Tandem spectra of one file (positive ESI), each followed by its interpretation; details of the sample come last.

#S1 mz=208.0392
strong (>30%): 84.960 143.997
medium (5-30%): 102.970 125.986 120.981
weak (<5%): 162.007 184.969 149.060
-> Likely calcium adduct ion: CaC7H10N3O2+. Estimated probability 0.80. RT = 194 s

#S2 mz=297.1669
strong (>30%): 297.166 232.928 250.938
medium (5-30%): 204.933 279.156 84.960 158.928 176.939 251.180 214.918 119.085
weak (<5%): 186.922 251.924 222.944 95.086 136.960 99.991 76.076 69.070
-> Ion formula C14H26NaO5+; adduct and structure open. Another ion of the same compound would help confirm this. Much of the strong signal is not assigned to this ion. RT = 199 s

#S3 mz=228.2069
strong (>30%): 72.081 [C4H10N+] 156.138 [C9H18NO+ (loss of C3H8N2)] 183.149 [C10H19N2O+ (loss of C2H7N)] 206.076 163.941
medium (5-30%): 181.951 126.091 [C7H12NO+] 124.075 [C7H10NO+] 186.112 197.070 128.951 55.935 146.961 186.956
weak (<5%): 81.070 [C6H9+] 69.070 [C5H9+] 83.085 [C6H11+] 93.070 [C7H9+] 90.948 109.101 150.918 56.965
-> Tentative composition C12H26N3O+. Estimated probability 0.53. RT = 199 s

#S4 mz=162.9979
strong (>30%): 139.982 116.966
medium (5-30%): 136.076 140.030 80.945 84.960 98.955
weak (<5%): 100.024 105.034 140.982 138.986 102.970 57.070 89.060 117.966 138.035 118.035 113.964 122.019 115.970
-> Reads as inorganic or metal-containing ion. Estimated probability 0.80. RT = 200 s

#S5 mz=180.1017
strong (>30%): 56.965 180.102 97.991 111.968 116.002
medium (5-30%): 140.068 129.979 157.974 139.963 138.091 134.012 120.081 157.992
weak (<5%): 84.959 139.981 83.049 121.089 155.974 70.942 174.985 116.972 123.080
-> Ion formula C10H14NO2+; adduct and structure open. This scan alone may not settle the call. Much of the strong signal is not assigned to this ion. RT = 200 s

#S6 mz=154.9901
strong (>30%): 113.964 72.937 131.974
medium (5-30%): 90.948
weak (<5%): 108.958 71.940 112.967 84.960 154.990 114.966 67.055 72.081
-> Reads as inorganic or metal-containing ion. Estimated probability 0.80. RT = 200 s

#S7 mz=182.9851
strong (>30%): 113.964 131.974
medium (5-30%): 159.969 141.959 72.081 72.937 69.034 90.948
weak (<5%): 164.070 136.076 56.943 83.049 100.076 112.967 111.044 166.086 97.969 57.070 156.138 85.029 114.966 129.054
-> Reads as inorganic or metal-containing ion. Estimated probability 0.80. RT = 201 s

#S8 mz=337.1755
strong (>30%): 164.071 [C9H10NO2+] 182.081 [C9H12NO3+]
medium (5-30%): 124.076 [C7H10NO+] 136.075 [C8H10NO+]
weak (<5%): 285.122 165.074 183.084 95.085 81.070 91.054 157.101 138.091 194.990 149.096 257.127 93.070 107.085 125.083 85.028 71.086 75.933 65.918
-> Likely formula C17H24N2O5 ([M+H]+, ion C17H25N2O5+). This scan alone may not settle the call. Estimated probability 0.74. RT = 202 s

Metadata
Sample origin: Mus musculus
Acquired on: Q Exactive
Preparation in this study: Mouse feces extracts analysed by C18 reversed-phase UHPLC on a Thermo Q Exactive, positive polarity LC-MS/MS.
Medium: high-fat diet
Genotype: wild type
Material: feces
Project: SEED - Fpr1
